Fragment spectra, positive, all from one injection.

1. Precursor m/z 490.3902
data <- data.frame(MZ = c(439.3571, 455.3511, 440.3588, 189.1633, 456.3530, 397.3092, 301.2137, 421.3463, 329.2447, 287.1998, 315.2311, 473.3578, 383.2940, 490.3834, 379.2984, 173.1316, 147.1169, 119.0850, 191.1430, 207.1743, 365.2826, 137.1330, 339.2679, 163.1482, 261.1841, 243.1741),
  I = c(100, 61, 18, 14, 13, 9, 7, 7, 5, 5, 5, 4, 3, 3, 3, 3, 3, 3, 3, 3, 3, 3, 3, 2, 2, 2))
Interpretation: Ion C30H52NO4+, likely [M+NH4]+ of C30H48O4; structure open. Eluted at 9.7 min.

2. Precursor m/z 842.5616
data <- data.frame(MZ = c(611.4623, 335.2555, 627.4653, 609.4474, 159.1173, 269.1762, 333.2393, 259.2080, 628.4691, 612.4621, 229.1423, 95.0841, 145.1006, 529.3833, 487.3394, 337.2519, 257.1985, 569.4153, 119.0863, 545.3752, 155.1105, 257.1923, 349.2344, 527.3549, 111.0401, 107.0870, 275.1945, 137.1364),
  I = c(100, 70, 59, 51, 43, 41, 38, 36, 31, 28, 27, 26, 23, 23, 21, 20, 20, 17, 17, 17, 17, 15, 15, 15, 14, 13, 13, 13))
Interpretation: By mass alone: 145.1006 C11H13+. Formula: undetermined. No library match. Eluted at 10.1 min.

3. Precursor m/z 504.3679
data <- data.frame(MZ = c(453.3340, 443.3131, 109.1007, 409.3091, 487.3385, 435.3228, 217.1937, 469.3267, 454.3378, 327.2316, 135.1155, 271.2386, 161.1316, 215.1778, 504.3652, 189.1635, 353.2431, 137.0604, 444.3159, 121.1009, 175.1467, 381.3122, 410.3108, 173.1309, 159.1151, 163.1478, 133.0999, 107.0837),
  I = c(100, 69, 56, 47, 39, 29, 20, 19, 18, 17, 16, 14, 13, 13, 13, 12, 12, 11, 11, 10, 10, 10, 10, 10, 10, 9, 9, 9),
  annotation = c(NA, "C28H43O4+", "C8H13+", "C28H41O2+", "C30H47O5+", NA, "C16H25+", "C30H45O4+", NA, "C22H31O2+", "C10H15+", NA, NA, "C16H23+", "precursor", "C14H21+", NA, NA, NA, NA, "C13H19+", "C27H41O+", NA, "C13H17+", "C12H15+", "C12H19+", NA, NA))
Interpretation: Ion formula C30H50NO5+; adduct and structure open. Eluted at 10.1 min.

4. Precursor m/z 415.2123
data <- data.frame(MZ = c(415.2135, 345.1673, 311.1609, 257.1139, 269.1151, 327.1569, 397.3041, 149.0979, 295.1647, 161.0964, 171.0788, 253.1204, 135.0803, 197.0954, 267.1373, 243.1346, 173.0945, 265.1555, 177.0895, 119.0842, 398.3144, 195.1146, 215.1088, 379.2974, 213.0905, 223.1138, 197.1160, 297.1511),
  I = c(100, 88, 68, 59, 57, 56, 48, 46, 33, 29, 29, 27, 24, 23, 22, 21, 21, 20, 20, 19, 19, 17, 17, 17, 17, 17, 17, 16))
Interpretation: By mass alone: 135.0803 C9H11O+, 119.0842 C9H11+. Formula: undetermined. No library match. Eluted at 9.9 min.

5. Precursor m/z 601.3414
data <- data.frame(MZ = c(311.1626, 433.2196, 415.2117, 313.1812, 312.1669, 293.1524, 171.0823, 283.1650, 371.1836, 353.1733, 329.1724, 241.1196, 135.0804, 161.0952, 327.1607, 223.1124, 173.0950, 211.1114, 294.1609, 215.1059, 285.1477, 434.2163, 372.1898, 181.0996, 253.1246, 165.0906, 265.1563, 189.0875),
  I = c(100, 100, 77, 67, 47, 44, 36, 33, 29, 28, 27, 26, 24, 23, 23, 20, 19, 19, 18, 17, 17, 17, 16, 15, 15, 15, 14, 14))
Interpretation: By mass alone: 165.0906 C10H13O2+, 135.0804 C9H11O+. Formula: undetermined. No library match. Eluted at 10.1 min.

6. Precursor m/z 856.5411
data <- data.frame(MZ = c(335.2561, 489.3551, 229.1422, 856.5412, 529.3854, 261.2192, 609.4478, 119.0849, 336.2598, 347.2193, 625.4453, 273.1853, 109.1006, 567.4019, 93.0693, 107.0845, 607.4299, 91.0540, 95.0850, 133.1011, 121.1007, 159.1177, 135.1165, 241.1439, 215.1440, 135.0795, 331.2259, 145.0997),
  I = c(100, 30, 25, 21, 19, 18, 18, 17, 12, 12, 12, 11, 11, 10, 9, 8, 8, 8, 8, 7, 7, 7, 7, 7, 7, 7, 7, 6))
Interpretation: By mass alone: 145.0997 C11H13+, 135.1165 C10H15+, 119.0849 C9H11+, 109.1006 C8H13+, 107.0845 C8H11+, 95.0850 C7H11+, 93.0693 C7H9+, 91.0540 C7H7+. Formula: undetermined. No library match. Eluted at 9.9 min.

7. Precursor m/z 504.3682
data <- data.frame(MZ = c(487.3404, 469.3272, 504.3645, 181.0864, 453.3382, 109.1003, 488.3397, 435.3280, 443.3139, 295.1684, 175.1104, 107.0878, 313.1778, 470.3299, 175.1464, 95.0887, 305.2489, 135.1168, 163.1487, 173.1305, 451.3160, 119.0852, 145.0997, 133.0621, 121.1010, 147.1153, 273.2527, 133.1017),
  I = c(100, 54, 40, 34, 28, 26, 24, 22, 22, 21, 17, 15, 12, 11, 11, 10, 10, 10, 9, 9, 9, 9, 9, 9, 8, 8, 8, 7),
  annotation = c("C30H47O5+", "C30H45O4+", "precursor", NA, NA, "C8H13+", NA, NA, "C28H43O4+", NA, "C12H15O+", NA, NA, NA, "C13H19+", NA, NA, "C10H15+", NA, "C13H17+", "C30H43O3+", "C9H11+", "C11H13+", NA, NA, "C11H15+", NA, NA))
Interpretation: Ion formula probably C30H50NO5+. Eluted at 9.9 min.

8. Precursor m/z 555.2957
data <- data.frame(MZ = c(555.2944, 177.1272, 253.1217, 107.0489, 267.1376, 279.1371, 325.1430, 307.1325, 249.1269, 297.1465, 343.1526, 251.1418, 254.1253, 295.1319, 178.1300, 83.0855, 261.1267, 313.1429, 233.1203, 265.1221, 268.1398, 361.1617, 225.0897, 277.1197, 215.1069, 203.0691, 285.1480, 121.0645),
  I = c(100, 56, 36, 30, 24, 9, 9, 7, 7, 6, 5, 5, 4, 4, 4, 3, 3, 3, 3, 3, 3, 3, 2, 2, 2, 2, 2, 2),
  annotation = c("precursor", "C12H17O+", "C17H17O2+", "C7H7O+", "C18H19O2+", "C19H19O2+", "C20H21O4+", "C20H19O3+", "C18H17O+", "C19H21O3+", "C20H23O5+", "C18H19O+", NA, "C19H19O3+", NA, "C6H11+", "C19H17O+", "C19H21O4+", NA, "C18H17O2+", NA, "C20H25O6+", "C15H13O2+", NA, NA, NA, NA, NA))
Interpretation: Ion formula probably C32H43O8+. Eluted at 10.0 min.

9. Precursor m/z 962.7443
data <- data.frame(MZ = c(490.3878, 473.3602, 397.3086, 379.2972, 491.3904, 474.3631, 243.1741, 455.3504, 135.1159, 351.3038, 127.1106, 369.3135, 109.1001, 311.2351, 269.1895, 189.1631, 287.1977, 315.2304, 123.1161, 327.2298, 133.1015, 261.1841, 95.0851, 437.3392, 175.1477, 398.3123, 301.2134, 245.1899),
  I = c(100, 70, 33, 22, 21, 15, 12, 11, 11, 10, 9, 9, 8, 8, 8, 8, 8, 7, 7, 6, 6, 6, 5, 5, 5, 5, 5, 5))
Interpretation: By mass alone: 135.1159 C10H15+, 123.1161 C9H15+, 109.1001 C8H13+, 95.0851 C7H11+. Formula: undetermined. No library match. Eluted at 10.0 min.

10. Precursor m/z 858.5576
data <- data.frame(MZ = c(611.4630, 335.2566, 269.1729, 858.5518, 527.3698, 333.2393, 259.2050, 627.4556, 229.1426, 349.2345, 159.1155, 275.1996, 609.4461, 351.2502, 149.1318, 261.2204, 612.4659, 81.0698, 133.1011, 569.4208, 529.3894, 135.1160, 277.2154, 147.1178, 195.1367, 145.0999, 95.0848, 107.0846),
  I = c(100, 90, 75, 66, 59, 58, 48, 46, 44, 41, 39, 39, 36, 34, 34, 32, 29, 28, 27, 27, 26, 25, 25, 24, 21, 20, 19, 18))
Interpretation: By mass alone: 159.1155 C12H15+, 149.1318 C11H17+, 145.0999 C11H13+, 135.1160 C10H15+, 107.0846 C8H11+, 95.0848 C7H11+, 81.0698 C6H9+. Formula: undetermined. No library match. Eluted at 10.1 min.

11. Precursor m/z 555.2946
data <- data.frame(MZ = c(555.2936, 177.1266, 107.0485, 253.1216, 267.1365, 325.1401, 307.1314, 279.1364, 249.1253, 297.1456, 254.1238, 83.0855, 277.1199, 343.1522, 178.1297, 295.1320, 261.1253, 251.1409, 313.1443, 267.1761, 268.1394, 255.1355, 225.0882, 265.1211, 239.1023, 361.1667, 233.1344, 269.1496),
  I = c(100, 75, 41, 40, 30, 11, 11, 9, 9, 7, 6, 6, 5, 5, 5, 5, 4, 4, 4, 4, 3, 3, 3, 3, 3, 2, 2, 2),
  annotation = c("precursor", "C12H17O+", "C7H7O+", "C17H17O2+", "C18H19O2+", "C20H21O4+", "C20H19O3+", "C19H19O2+", "C18H17O+", "C19H21O3+", NA, "C6H11+", "C19H17O2+", "C20H23O5+", NA, "C19H19O3+", "C19H17O+", "C18H19O+", NA, NA, NA, NA, NA, NA, NA, NA, NA, NA))
Interpretation: Ion formula probably C32H43O8+. Eluted at 9.9 min.

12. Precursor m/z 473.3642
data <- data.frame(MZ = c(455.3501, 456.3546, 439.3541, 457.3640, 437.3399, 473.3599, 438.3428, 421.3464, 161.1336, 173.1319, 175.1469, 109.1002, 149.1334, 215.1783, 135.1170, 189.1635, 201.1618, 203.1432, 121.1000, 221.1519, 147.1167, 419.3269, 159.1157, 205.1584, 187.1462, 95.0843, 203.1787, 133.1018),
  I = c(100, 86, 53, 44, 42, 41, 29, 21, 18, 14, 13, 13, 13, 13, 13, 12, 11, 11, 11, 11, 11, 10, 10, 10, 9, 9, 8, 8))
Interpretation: By mass alone: 173.1319 C13H17+, 159.1157 C12H15+, 147.1167 C11H15+, 109.1002 C8H13+, 95.0843 C7H11+. Formula: undetermined. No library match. Eluted at 9.9 min.

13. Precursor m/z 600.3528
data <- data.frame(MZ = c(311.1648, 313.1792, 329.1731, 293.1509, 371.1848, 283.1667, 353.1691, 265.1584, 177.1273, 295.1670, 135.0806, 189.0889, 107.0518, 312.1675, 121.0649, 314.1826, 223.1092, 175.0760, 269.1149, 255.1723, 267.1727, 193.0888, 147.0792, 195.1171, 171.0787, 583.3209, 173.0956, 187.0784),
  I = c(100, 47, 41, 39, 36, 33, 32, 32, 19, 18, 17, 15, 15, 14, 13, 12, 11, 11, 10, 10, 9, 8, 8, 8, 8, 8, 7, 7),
  annotation = c("C23H21N+•", "C20H25O3+", "C20H25O4+", "C20H21O2+", "C22H27O5+", "C19H23O2+", NA, "C19H21O+", "C12H17O+", "C20H23O2+", "C9H11O+", NA, NA, NA, "C8H9O+", NA, NA, NA, "C17H17O3+", "C18H23O+", "C19H23O+", NA, "C10H11O+", NA, "C12H11O+", "C34H47O8+", "C12H13O+", NA))
Interpretation: Ion formula C34H50NO8+; adduct and structure open. Likely class: Prenol lipids. This scan alone may not settle the call. Eluted at 10.0 min.

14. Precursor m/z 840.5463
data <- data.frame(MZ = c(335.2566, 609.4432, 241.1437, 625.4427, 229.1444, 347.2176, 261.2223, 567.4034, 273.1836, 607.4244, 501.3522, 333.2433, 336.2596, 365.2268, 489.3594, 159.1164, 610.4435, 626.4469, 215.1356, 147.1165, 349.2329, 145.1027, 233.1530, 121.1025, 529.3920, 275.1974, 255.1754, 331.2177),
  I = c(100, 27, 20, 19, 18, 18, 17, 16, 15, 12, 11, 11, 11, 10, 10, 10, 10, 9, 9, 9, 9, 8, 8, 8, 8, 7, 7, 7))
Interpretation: By mass alone: 159.1164 C12H15+, 147.1165 C11H15+. Formula: undetermined. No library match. Eluted at 9.9 min.

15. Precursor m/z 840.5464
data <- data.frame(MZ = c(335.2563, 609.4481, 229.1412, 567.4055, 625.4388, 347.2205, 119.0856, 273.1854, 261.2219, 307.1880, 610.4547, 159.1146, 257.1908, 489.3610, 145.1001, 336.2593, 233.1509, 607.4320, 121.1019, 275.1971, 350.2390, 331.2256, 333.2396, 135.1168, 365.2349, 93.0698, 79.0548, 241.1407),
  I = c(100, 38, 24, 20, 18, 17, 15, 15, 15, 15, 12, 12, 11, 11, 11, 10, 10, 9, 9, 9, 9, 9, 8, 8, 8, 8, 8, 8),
  annotation = c("C21H35O3+", NA, "C12H21O4+", "C29H59O10+", NA, "C21H31O4+", "C9H11+", NA, NA, "C18H27O4+", "C39H62O5+•", NA, NA, NA, "C11H13+", NA, NA, NA, NA, NA, NA, "C21H31O3+", "C21H33O3+", "C10H15+", NA, "C7H9+", NA, NA))
Interpretation: Ion formula probably C45H78NO13+. Eluted at 9.9 min.

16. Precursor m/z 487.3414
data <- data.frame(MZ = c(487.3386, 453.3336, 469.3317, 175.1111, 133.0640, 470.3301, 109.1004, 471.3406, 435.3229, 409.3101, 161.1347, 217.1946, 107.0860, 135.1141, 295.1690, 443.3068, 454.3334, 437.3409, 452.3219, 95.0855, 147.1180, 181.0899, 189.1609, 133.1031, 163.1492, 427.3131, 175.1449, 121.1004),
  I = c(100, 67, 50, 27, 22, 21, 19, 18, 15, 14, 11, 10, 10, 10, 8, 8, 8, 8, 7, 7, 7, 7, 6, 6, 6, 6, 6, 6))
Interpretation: Ion formula C30H47O5+; adduct and structure open. Eluted at 10.1 min.

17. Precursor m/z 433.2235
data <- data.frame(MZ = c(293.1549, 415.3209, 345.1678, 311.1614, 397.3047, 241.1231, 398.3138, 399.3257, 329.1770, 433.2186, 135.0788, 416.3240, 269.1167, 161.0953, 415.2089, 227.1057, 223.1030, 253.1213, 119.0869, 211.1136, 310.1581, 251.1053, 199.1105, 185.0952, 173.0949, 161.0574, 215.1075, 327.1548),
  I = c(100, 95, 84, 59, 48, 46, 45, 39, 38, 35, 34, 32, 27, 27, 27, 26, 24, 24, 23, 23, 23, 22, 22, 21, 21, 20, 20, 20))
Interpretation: Ion formula probably C24H33O7+. This scan alone may not settle the call. Eluted at 9.9 min.

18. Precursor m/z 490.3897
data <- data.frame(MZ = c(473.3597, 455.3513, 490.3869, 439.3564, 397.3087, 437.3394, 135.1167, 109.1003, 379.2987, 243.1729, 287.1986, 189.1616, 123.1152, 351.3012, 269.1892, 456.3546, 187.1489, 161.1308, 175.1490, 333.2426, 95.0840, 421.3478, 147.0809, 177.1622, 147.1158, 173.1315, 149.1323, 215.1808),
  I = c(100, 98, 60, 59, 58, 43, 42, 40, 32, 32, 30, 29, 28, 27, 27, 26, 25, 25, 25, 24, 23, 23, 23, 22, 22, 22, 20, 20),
  annotation = c("C30H49O4+", "C30H47O3+", "precursor", NA, "C27H41O2+", "C30H45O2+", "C10H15+", "C8H13+", "C27H39O+", "C17H23O+", "C19H27O2+", NA, "C9H15+", NA, "C19H25O+", NA, NA, NA, NA, NA, NA, NA, NA, "C13H21+", "C11H15+", "C13H17+", "C11H17+", NA))
Interpretation: Ion formula probably C30H52NO4+. Eluted at 10.0 min.

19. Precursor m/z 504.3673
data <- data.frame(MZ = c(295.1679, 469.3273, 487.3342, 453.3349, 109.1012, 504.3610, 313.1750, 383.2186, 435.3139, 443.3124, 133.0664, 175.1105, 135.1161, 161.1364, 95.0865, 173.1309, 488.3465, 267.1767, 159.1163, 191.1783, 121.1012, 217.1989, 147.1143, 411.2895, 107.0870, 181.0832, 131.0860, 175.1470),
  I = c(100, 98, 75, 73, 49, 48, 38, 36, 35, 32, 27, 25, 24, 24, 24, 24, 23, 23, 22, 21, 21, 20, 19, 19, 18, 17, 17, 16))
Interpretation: Ion formula probably C30H50NO5+. Eluted at 9.9 min.

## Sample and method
Source: Euphorbia amygdaloides
MS platform: Maxis II q-TOF
Preparation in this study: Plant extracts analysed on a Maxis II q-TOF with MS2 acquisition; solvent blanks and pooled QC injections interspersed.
Project: Various plant parts
MassIVE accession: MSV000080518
